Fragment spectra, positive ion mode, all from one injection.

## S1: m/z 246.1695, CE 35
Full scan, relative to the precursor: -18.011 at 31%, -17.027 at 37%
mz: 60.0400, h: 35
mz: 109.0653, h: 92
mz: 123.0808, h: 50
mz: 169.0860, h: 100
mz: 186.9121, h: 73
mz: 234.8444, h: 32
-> Ion formula probably C12H24NO4+. Estimated probability 0.50. RT 14.9 min.
Annotated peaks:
109.0653 C7H9O+
123.0808 C8H11O+
169.0860 C9H13O3+ (C3H11NO lost)

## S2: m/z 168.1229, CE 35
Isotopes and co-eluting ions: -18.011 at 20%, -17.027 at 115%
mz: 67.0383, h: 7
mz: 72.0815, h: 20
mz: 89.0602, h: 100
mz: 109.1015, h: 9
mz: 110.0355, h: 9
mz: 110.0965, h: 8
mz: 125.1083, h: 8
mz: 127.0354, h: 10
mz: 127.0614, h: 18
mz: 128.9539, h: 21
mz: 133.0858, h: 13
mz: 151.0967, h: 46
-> Ion formula probably C6H18NO4+. This spectrum alone may not be enough to confirm it. Estimated probability 0.75. RT 15.0 min.
Candidates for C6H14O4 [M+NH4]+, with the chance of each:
Triethylene glycol, OCCOCCOCCO 0.50
none of these 0.50
Annotated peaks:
89.0602 C4H9O2+ (C2H9NO2 lost)
133.0858 C6H13O3+ (H2O + NH3 lost)
151.0967 C6H15O4+ (NH3 lost)

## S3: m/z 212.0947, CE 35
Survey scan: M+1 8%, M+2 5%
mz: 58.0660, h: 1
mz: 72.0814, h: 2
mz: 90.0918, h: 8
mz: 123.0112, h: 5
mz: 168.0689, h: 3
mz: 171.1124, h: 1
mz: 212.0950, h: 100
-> The ion is C7H18NO4S+. Likely class: Organic sulfonic acids and derivatives. Estimated probability 1.00. RT 15.1 min.
Candidates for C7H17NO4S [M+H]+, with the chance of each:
C[N+](C)(CCO)CCCS(=O)(=O)[O-] 0.30
none of these 0.70
Annotated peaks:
58.0660 C3H8N+
72.0814 C4H10N+
90.0918 C4H12NO+
123.0112 C3H7O3S+ (C4H11NO lost)
168.0689 C5H14NO3S+ (C2H4O lost)
212.0950 C7H18NO4S+ precursor

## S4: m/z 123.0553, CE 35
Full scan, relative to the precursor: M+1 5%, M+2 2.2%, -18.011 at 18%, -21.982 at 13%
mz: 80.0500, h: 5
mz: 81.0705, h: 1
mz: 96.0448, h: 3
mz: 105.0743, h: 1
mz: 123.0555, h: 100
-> Tentatively Nicotinamide, NC(=O)c1cccnc1 or a related isomer (C6H6N2O, [M+H]+). Likely class: Pyridines and derivatives. Estimated probability 0.62. RT 15.1 min.
Candidates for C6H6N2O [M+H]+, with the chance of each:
Nicotinamide, NC(=O)c1cccnc1 0.45
Isonicotinamide, NC(=O)c1ccncc1 0.05
none of these 0.50
Annotated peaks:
80.0500 C5H6N+ (HNCO lost)
96.0448 C5H6NO+ (HCN lost)
123.0555 C6H7N2O+ precursor

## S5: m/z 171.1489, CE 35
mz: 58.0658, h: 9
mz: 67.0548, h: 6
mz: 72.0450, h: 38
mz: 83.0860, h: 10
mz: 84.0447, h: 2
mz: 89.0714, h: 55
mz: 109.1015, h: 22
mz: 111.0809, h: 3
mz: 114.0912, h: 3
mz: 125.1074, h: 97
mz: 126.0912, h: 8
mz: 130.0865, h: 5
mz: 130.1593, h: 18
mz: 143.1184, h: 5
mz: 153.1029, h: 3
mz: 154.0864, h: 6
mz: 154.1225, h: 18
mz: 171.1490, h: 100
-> C9H19N2O+; most likely C9H18N2O as [M+H]+. No structure assigned. Estimated probability 0.86. The spectrum may be mixed. RT 15.1 min.
Annotated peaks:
58.0658 C3H8N+
67.0548 C5H7+
72.0450 C3H6NO+ (C6H13N lost)
83.0860 C6H11+ (C3H8N2O lost)
89.0714 C3H9N2O+ (C6H10 lost)
109.1015 C8H13+ (CH6N2O lost)
125.1074 C7H13N2+ (C2H6O lost)
126.0912 C7H12NO+ (C2H7N lost)
143.1184 C7H15N2O+ (C2H4 lost)
154.1225 C9H16NO+ (NH3 lost)
171.1490 C9H19N2O+ precursor

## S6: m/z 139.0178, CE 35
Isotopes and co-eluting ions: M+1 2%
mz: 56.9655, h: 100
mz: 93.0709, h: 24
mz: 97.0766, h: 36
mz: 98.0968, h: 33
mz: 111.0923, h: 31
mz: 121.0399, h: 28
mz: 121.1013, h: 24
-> No confident formula. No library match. RT 15.1 min.

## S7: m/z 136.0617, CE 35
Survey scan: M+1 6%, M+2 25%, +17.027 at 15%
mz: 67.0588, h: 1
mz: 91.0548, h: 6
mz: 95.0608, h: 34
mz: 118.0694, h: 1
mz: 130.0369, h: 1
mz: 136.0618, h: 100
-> Ion formula probably C5H6N5+. This spectrum alone may not be enough to confirm it. RT 15.2 min.

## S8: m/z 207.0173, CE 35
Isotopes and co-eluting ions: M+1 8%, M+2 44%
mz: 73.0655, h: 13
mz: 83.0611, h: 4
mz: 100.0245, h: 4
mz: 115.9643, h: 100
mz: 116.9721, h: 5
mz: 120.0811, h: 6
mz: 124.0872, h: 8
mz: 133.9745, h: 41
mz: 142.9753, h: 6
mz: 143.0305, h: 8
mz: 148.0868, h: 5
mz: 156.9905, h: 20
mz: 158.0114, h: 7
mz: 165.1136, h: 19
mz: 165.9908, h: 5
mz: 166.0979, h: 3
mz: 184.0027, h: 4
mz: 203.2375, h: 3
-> Reads as inorganic or metal-containing ion. This scan alone may not settle the call. Estimated probability 0.78. RT 15.2 min.

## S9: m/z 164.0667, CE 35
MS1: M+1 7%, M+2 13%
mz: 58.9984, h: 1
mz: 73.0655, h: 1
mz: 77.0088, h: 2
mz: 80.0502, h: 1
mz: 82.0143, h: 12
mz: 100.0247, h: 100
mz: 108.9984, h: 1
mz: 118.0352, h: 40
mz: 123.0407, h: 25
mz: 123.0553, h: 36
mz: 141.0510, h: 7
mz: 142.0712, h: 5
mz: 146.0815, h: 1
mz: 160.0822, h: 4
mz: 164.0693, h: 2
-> Probably not a sample metabolite as such: magnesium adduct ion, MgC6H10N3O+. Estimated probability 0.56. RT 15.2 min.

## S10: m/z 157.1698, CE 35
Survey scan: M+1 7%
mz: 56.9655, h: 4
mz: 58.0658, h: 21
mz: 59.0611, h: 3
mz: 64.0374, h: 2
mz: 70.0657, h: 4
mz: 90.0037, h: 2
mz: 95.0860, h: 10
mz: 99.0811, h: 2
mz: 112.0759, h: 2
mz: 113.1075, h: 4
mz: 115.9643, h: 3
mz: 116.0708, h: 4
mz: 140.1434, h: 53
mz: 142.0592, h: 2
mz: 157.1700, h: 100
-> C9H21N2+; most likely C9H20N2 as [M+H]+. No structure assigned. Estimated probability 0.87. RT 15.2 min.
Annotated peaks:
58.0658 C3H8N+ (C6H13N lost)
59.0611 C2H7N2+ (C7H14 lost)
70.0657 C4H8N+ (C5H13N lost)
113.1075 C6H13N2+ (C3H8 lost)
140.1434 C9H18N+ (NH3 lost)
157.1700 C9H21N2+ precursor

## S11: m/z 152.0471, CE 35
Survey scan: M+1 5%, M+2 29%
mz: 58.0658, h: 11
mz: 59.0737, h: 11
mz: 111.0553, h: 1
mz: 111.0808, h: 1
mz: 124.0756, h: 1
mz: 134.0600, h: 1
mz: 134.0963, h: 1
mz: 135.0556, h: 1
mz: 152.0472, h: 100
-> Tentatively Caprolactam, OC1=NCCCCC1 (C6H11NO, [M+K]+). This ion alone may not settle the call. Estimated probability 0.66. RT 15.3 min.
Annotated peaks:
58.0658 C3H8N+ (C3H3KO lost)
152.0472 C6H11KNO+ precursor

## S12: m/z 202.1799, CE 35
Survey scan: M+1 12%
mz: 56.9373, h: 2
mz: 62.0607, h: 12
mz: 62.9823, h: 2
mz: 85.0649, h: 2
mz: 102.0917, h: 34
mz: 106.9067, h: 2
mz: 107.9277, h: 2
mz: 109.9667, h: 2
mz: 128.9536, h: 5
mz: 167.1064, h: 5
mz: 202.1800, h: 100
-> Likely 4-Hydroxy-1-(2-hydroxyethyl)-2,2,6,6-tetramethylpiperidine, CC1(C)CC(O)CC(C)(C)N1CCO or a close isomer (C11H23NO2, [M+H]+). Estimated probability 0.81. RT 15.3 min.
Candidates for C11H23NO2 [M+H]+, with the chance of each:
4-Hydroxy-1-(2-hydroxyethyl)-2,2,6,6-tetramethylpiperidine, CC1(C)CC(O)CC(C)(C)N1CCO 0.28
none of these 0.72
Annotated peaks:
62.0607 C2H8NO+
85.0649 C5H9O+
102.0917 C5H12NO+
202.1800 C11H24NO2+ precursor

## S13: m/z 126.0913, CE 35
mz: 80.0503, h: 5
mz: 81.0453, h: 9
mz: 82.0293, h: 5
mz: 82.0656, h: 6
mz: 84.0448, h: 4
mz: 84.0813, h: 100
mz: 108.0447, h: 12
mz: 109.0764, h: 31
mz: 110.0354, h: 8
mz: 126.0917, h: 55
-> Ion formula probably C7H12NO+. Estimated probability 0.85. The spectrum may be mixed. RT 15.3 min.
Annotated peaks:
80.0503 C5H6N+ (C2H6O lost)
82.0293 C4H4NO+ (C3H8 lost)
82.0656 C5H8N+ (C2H4O lost)
84.0448 C4H6NO+ (C3H6 lost)
84.0813 C5H10N+ (C2H2O lost)
126.0917 C7H12NO+ precursor

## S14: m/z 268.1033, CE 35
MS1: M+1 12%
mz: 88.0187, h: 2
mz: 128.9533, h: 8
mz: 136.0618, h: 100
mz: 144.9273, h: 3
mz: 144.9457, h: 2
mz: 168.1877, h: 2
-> Tentatively Adenosine, Nc1ncnc2c1ncn2C1OC(CO)C(O)C1O or a related isomer (C10H13N5O4, [M+H]+). Estimated probability 0.59. RT 15.3 min.
Candidates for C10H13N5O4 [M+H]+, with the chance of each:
Adenosine, Nc1ncnc2c1ncn2C1OC(CO)C(O)C1O 0.24
none of these 0.76
Annotated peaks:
136.0618 C5H6N5+

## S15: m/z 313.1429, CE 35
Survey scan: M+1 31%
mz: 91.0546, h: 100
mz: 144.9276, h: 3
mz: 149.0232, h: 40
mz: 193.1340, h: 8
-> Likely Benzyl butyl phthalate, CCCCOC(=O)c1ccccc1C(=O)OCc1ccccc1 or a close isomer (C19H20O4, [M+H]+). Likely class: Benzene and substituted derivatives. Estimated probability 0.86. RT 15.3 min.
Candidates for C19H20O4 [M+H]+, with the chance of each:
Benzyl butyl phthalate, CCCCOC(=O)c1ccccc1C(=O)OCc1ccccc1 0.86
none of these 0.14
Annotated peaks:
91.0546 C7H7+
149.0232 C8H5O3+

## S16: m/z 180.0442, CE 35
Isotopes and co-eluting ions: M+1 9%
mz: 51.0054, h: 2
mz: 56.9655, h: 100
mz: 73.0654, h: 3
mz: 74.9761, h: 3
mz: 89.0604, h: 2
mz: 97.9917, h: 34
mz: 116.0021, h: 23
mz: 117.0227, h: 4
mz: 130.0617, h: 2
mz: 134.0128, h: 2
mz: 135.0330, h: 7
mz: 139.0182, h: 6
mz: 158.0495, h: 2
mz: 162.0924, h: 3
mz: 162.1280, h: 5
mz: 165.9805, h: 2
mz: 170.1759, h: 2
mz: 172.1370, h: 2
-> Probably not a sample metabolite as such: calcium adduct ion, CaC6H10N3O+. Estimated probability 0.90. RT 15.3 min.

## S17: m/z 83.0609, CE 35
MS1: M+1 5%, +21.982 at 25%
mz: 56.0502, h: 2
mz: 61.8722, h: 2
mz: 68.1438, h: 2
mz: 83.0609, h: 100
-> The ion is C4H7N2+. This ion alone may not settle the call. RT 15.4 min.

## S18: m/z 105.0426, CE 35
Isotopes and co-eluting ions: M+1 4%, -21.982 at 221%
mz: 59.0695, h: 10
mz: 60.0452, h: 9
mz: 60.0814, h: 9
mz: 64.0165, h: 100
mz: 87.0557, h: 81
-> By mass alone: 60.0452 C2H6NO+. No confident formula. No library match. RT 15.4 min.

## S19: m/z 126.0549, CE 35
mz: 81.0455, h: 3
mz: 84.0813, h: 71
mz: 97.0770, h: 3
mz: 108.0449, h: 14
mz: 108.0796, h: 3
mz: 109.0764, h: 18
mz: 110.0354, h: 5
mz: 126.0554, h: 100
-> C6H8NO2+; most likely C6H7NO2 as [M+H]+. No structure assigned. The spectrum may be mixed. RT 15.4 min.

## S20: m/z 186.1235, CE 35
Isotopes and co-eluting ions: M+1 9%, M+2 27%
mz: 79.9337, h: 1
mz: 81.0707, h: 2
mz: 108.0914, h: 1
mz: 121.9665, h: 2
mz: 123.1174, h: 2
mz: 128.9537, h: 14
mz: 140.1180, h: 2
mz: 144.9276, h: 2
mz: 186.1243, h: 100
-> Losses from the precursor: CH2O2 to 140.1180. By mass alone: 81.0707 C6H9+. No confident formula. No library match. RT 15.4 min.

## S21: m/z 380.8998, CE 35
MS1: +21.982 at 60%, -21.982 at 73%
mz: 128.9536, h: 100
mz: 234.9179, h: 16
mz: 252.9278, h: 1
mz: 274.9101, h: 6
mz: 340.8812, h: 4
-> Reads as inorganic or metal-containing ion. Estimated probability 0.80. RT 15.5 min.

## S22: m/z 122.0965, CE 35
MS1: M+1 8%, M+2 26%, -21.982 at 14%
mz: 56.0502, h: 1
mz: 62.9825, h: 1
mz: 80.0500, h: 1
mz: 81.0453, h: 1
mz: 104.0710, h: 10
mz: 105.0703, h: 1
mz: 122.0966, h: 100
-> The ion is C8H12N+. RT 15.5 min.

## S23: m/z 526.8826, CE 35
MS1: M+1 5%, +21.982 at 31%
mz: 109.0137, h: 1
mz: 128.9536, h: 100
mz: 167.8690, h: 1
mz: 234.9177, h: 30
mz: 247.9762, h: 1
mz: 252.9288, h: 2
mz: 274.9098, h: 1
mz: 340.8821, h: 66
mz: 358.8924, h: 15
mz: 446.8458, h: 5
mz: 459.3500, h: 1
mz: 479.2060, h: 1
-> Reads as inorganic or metal-containing ion. Estimated probability 0.80. RT 15.5 min.

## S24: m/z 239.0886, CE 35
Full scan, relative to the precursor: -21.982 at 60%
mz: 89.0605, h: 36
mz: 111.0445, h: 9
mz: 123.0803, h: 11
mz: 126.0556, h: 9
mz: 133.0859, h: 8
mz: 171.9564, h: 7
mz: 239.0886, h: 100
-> Tentatively Lactone G (AA-DEG), O=C1CCCCC(=O)OCCOCCO1 (C10H16O5, [M+Na]+). This ion alone may not settle the call. Estimated probability 0.58. RT 15.6 min.
Annotated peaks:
89.0605 C4H9O2+
111.0445 C6H7O2+
123.0803 C8H11O+
133.0859 C6H13O3+
239.0886 C10H16NaO5+ precursor

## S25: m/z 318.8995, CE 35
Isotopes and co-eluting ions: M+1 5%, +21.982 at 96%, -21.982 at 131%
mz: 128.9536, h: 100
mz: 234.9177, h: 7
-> Reads as inorganic or metal-containing ion. Estimated probability 0.80. RT 15.6 min.
